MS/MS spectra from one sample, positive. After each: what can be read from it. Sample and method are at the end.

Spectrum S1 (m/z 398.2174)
215.1073:23[C14H15O2+] 229.1227:26 243.1384:26 257.1174:27 257.1537:22[C17H21O2+] 271.1331:29[C17H19O3+] 275.1281:23 285.1126:24[C17H17O4+] 285.1488:27[C18H21O3+] 289.1437:32[C17H21O4+] 299.1281:24[C18H19O4+] 299.1644:41[C19H23O3+] 303.1230:36[C17H19O5+] 303.1593:26[C18H23O4+] 317.1384:55[C18H21O5+] 317.1751:54[C19H25O4+] 321.1335:23[C17H21O6+] 327.1595:29[C20H23O4+] 331.1177:25 335.1490:57[C18H23O6+] 335.1860:26[C19H27O5+] 345.1328:42 345.1702:75[C20H25O5+] 349.1281:33 363.1433:100 363.1812:88[C20H27O6+] 381.1540:74 381.1925:39
Annotation: Likely formula C20H28O7 ([M+NH4]+, ion C20H32NO7+). It comes off at 376 s.

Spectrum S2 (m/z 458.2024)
83.0493:33[C5H7O+] 95.0492:39[C6H7O+] 99.0442:33[C5H7O2+] 107.0857:36[C8H11+] 109.0649:37[C7H9O+] 123.0805:33[C8H11O+] 135.0805:33[C9H11O+] 161.0963:36[C11H13O+] 271.1331:35 299.1283:36[C18H19O4+] 303.1233:38 317.1389:43[C18H21O5+] 327.1596:33[C20H23O4+] 331.1545:44[C19H23O5+] 345.1333:50[C19H21O6+] 345.1706:38[C20H25O5+] 359.1491:47[C20H23O6+] 359.1868:37 363.1442:59[C19H23O7+] 373.1276:33[C20H21O7+] 373.1660:35 377.1599:66[C20H25O7+] 391.1388:52[C20H23O8+] 395.1701:45[C20H27O8+] 405.1540:63[C21H25O8+] 405.1922:53 409.1447:46 423.1585:100
Annotation: Likely formula C21H28O10 ([M+NH4]+, ion C21H32NO10+). It comes off at 377 s.

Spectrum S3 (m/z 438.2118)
81.0702:17[C6H9+] 95.0492:20[C6H7O+] 107.0857:18[C8H11+] 109.0649:20[C7H9O+] 119.0856:17[C9H11+] 145.1013:18 157.1019:17[C12H13+] 255.1386:18[C17H19O2+] 269.1544:18[C18H21O2+] 297.1500:26 311.1655:30[C20H23O3+] 315.1603:25[C19H23O4+] 325.1447:24[C20H21O4+] 329.1393:17[C19H21O5+] 329.1762:26 339.1603:37[C21H23O4+] 343.1554:31[C20H23O5+] 357.1712:69 361.1665:21 367.1551:21[C22H23O5+] 375.1437:18[C20H23O7+] 375.1823:42 385.1656:67[C22H25O6+] 385.2043:23 389.1622:18 403.1364:19 403.1770:100 421.1911:70
Annotation: Likely formula C22H28O8 ([M+NH4]+, ion C22H32NO8+). It comes off at 377 s.

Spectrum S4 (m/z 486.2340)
83.0494:41[C5H7O+] 93.0699:41[C7H9+] 95.0492:49[C6H7O+] 95.0856:42[C7H11+] 107.0857:42[C8H11+] 109.0649:61[C7H9O+] 119.0856:43[C9H11+] 123.0805:55[C8H11O+] 135.0805:46[C9H11O+] 147.0806:42[C10H11O+] 149.0961:41[C10H13O+] 165.0914:42[C10H13O2+] 173.0960:42[C12H13O+] 191.1069:40[C12H15O2+] 203.1066:40[C13H15O2+] 313.1439:43 327.1595:48[C20H23O4+] 355.1545:54[C21H23O5+] 373.1648:64[C21H25O6+] 387.1806:59[C22H27O6+] 391.1758:54[C21H27O7+] 401.1591:49[C22H25O7+] 405.1531:42 405.1918:68[C22H29O7+] 415.1710:52 419.1743:56 433.1860:93[C23H29O8+] 451.2033:100
Annotation: Likely formula C23H32O10 ([M+NH4]+, ion C23H36NO10+). It comes off at 378 s.

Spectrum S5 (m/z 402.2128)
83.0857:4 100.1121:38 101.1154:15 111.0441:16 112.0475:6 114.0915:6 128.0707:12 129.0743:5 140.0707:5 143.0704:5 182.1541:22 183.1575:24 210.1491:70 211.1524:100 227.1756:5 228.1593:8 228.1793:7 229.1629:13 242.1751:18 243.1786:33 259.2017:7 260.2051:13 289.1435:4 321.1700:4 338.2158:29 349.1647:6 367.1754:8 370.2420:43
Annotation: Composition C19H32NO8+; not identified further. A better scan would help confirm this. It comes off at 382 s.

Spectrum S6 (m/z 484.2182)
93.0701:37[C7H9+] 95.0493:42[C6H7O+] 99.0442:57[C5H7O2+] 107.0856:46[C8H11+] 109.0650:49[C7H9O+] 119.0858:39[C9H11+] 121.0649:47[C8H9O+] 121.1013:36 123.0806:40[C8H11O+] 135.0806:38[C9H11O+] 147.0806:36[C10H11O+] 173.0964:40[C12H13O+] 297.1490:36 325.1438:39[C20H21O4+] 333.1705:38[C19H25O5+] 343.1545:42[C20H23O5+] 357.1703:41[C21H25O5+] 371.1487:49[C21H23O6+] 385.1642:42[C22H25O6+] 389.1598:50[C21H25O7+] 403.1749:64[C22H27O7+] 417.1487:42 421.1873:36[C22H29O8+] 431.1681:55 431.2184:57 435.1600:40 449.1737:100 467.1861:43
Annotation: Likely formula C23H30O10 ([M+NH4]+, ion C23H34NO10+). It comes off at 392 s.

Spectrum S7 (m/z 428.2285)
95.0856:20[C7H11+] 105.0700:20[C8H9+] 107.0856:20[C8H11+] 109.1013:26[C8H13+] 119.0856:25[C9H11+] 127.1119:74[C8H15O+] 131.0857:29[C10H11+] 143.0857:35[C11H11+] 145.1013:53 157.1014:33[C12H13+] 159.1170:21[C12H15+] 175.0756:31[C11H11O2+] 183.1170:38[C14H15+] 185.1326:25[C14H17+] 189.0912:50[C12H13O2+] 197.1327:27[C15H17+] 199.1482:27[C15H19+] 211.1123:24[C15H15O+] 227.1433:38[C16H19O+] 229.1227:46[C15H17O2+] 241.1226:20 255.1380:27 269.1901:40[C19H25O+] 287.2005:33[C19H27O2+] 297.1851:100[C20H25O2+] 315.1955:97[C20H27O3+] 333.2061:24[C20H29O4+] 410.2286:26
Annotation: Likely formula C21H30O8 ([M+NH4]+, ion C21H34NO8+). A better scan would help confirm this. It comes off at 401 s.

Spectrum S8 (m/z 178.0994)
79.0545:4[C6H7+] 81.0701:6[C6H9+] 83.0494:3 83.0857:46[C6H11+] 86.0602:10[C4H8NO+] 97.1013:66[C7H13+] 100.0757:8[C5H10NO+] 100.1121:11[C6H14N+] 107.0856:10 124.1122:2 125.0962:31 142.1228:10[C8H16NO+] 178.0995:100[precursor]
Annotation: Tentatively 8-chlorooctanamide, NC(=O)CCCCCCCCl (C8H16ClNO, [M+H]+). It comes off at 403 s.
Possible structures for C8H16ClNO [M+H]+ (probability): 8-chlorooctanamide, NC(=O)CCCCCCCCl (64%) | not listed (36%)

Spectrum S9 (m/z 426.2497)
81.0701:26[C6H9+] 97.0649:25[C6H9O+] 109.0649:44[C7H9O+] 119.0856:23[C9H11+] 133.1012:28 139.0755:45[C8H11O2+] 147.1170:26[C11H15+] 165.1276:33[C11H17O+] 175.1119:89[C12H15O+] 192.1384:100[C12H18NO+] 193.1224:77[C12H17O2+] 210.1492:49[C12H20NO2+] 285.1494:26 313.1443:29[C19H21O4+] 313.1811:28[C20H25O3+] 327.1602:33[C20H23O4+] 331.1550:36[C19H23O5+] 345.1708:49[C20H25O5+] 359.1503:29 363.1819:35 373.1656:50 373.2036:24 377.1608:33 391.1767:87 394.2241:28[C21H32NO6+] 408.2351:67 409.1877:48 426.2516:70[precursor]
Annotation: Ion formula probably C22H36NO7+. It comes off at 406 s.

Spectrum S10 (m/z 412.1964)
127.1118:34[C8H15O+] 145.1013:34 157.1013:31[C12H13+] 173.0962:28[C12H13O+] 183.1168:28[C14H15+] 185.1325:36[C14H17+] 197.1327:28[C15H17+] 201.1275:31[C14H17O+] 213.1276:40[C15H17O+] 257.1540:30[C17H21O2+] 271.1332:33[C17H19O3+] 285.1489:36[C18H21O3+] 299.1281:34[C18H19O4+] 299.1645:29[C19H23O3+] 299.2009:28 303.1595:43[C18H23O4+] 317.1386:42[C18H21O5+] 331.1542:53[C19H23O5+] 331.1911:35 345.1334:31[C19H21O6+] 345.1706:27 349.1650:53[C19H25O6+] 359.1488:44[C20H23O6+] 359.1862:43 363.1442:39[C19H23O7+] 377.1593:100[C20H25O7+] 377.1979:51 395.1702:61[C20H27O8+]
Annotation: Likely formula C20H26O8 ([M+NH4]+, ion C20H30NO8+). A better scan would help confirm this. It comes off at 416 s.

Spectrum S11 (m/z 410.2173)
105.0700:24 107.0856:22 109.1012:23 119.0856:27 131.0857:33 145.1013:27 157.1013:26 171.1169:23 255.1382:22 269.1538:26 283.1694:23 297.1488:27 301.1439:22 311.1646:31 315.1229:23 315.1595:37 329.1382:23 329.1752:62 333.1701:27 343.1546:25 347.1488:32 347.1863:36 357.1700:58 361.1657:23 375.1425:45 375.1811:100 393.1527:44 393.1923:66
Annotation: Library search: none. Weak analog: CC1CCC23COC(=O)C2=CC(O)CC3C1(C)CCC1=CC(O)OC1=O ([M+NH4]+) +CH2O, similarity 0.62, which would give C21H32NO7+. Ranked ion formulas (unconfirmed): C21H32NO7+ (89% of fragment height). The first would be C21H28O7 as [M+NH4]+. Assuming C21H32NO7+: main product ions: 393.1923 C21H29O7+, 375.1811 C21H27O6+, 361.1657 C20H25O6+, 357.1700 C21H25O5+, 347.1863 C20H27O5+, 347.1488 C19H23O6+, 343.1546 C20H23O5+, 333.1701 C19H25O5+, 329.1752 C20H25O4+, 329.1382 C19H21O5+, 315.1595 C19H23O4+, 315.1229 C18H19O5+, 311.1646 C20H23O3+, 301.1439 C18H21O4+, 297.1488 C19H21O3+, 283.1694 C19H23O2+, 269.1538 C18H21O2+, 171.1169 C13H15+, 157.1013 C12H13+, 131.0857 C10H11+, 119.0856 C9H11+, 109.1012 C8H13+, 107.0856 C8H11+, 105.0700 C8H9+. Precursor loses H2O + NH3 to 375.1811. It comes off at 417 s.

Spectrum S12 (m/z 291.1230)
93.0700:11[C7H9+] 107.0856:13[C8H11+] 119.0857:11[C9H11+] 121.0285:81[C7H5O2+] 121.0648:11[C8H9O+] 123.0441:16[C7H7O2+] 131.0856:10[C10H11+] 135.0806:25[C9H11O+] 143.0857:10[C11H11+] 145.1013:13 157.1014:14[C12H13+] 159.1171:10[C12H15+] 171.0805:12[C12H11O+] 171.1170:14[C13H15+] 185.0963:12[C13H13O+] 185.1326:11[C14H17+] 189.0907:12[C12H13O2+] 205.0975:100 213.0914:18[C14H13O2+] 213.1275:12[C15H17O+] 217.0864:22[C13H13O3+] 227.1435:11 231.1018:22[C14H15O3+] 231.1375:13 245.1176:24[C15H17O3+] 245.1540:15 259.0987:15 273.1490:20
Annotation: Likely formula C16H18O5 ([M+H]+, ion C16H19O5+). It comes off at 419 s.

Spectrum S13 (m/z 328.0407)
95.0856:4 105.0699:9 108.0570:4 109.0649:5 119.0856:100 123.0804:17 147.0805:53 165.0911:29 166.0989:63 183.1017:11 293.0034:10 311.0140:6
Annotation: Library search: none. Ranked ion formulas (unconfirmed): C14H15ClNO4S+ (95% of fragment height). Precursor loses H2O + NH3 to 293.0034. Low-mass fragments fit 123.0804 C8H11O+, 119.0856 C9H11+, 109.0649 C7H9O+, 105.0699 C8H9+. It comes off at 419 s.

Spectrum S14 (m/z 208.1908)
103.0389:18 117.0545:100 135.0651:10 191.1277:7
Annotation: Ion formula probably C10H26NO3+. A better scan would help confirm this. Much of the strong signal is not assigned to this ion. It comes off at 422 s.

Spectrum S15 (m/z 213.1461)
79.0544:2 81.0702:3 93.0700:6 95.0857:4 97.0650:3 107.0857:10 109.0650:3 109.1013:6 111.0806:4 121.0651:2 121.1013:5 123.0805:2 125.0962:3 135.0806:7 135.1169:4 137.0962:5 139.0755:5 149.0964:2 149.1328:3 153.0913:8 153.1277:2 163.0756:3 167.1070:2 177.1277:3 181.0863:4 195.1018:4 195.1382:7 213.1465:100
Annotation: Composition C10H22NaO3+; not identified further. This ion alone may not settle the call. It comes off at 422 s.

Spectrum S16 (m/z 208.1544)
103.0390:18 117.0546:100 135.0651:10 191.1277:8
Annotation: Likely formula C9H18O4 ([M+NH4]+, ion C9H22NO4+). Much of the strong signal is not assigned to this ion. It comes off at 423 s.

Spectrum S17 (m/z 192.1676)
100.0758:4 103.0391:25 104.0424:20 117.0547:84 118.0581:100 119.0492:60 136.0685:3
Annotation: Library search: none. No confident formula. It comes off at 425 s.

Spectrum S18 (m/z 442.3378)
97.0649:3 99.0441:3 99.0805:5[C6H11O+] 101.0962:3 109.0649:4 115.0755:9[C6H11O2+] 117.0911:100[C6H13O2+] 175.1331:44[C9H19O3+] 233.1749:13[C12H25O4+] 251.1855:6[C12H27O5+] 301.1440:3 329.1382:3 329.1752:4 343.1909:3 347.1487:4 361.1643:4 361.2017:4 375.1430:3 375.1813:3 379.1754:4 389.1578:3 389.1962:5 393.1540:4 407.1692:6 407.2079:5 425.3108:11[C21H45O8+]
Annotation: Likely PPG (7), CC(O)COC(C)COC(C)COC(C)COC(C)COC(C)COC(C)CO (C21H44O8, [M+NH4]+). It comes off at 426 s.
Possible structures for C21H44O8 [M+NH4]+ (probability): PPG (7), CC(O)COC(C)COC(C)COC(C)COC(C)COC(C)COC(C)CO (72%) | CC(O)COCC(C)OCC(C)OCC(C)OCC(C)OCC(C)OCC(C)O (4%) | not listed (24%)

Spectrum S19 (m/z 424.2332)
81.0701:40[C6H9+] 93.0700:36[C7H9+] 95.0493:49[C6H7O+] 95.0857:39[C7H11+] 96.0809:66 97.0649:39[C6H9O+] 105.0700:35[C8H9+] 107.0857:41[C8H11+] 109.0649:44[C7H9O+] 109.1013:36[C8H13+] 119.0856:43[C9H11+] 133.1014:38 145.1013:37 157.1014:42[C12H13+] 315.1605:37 325.1815:42 329.1396:45[C19H21O5+] 329.1767:41 343.1548:62[C20H23O5+] 343.1924:62 361.1657:58[C20H25O6+] 371.1485:36 371.1872:76 375.1449:38 389.1600:100 389.1985:94 407.1714:86 407.2104:47
Annotation: Composition C22H34NO7+; not identified further. It comes off at 426 s.

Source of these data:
Source given for the study: environmental samples
Mass spectrometer: Q Exactive
Study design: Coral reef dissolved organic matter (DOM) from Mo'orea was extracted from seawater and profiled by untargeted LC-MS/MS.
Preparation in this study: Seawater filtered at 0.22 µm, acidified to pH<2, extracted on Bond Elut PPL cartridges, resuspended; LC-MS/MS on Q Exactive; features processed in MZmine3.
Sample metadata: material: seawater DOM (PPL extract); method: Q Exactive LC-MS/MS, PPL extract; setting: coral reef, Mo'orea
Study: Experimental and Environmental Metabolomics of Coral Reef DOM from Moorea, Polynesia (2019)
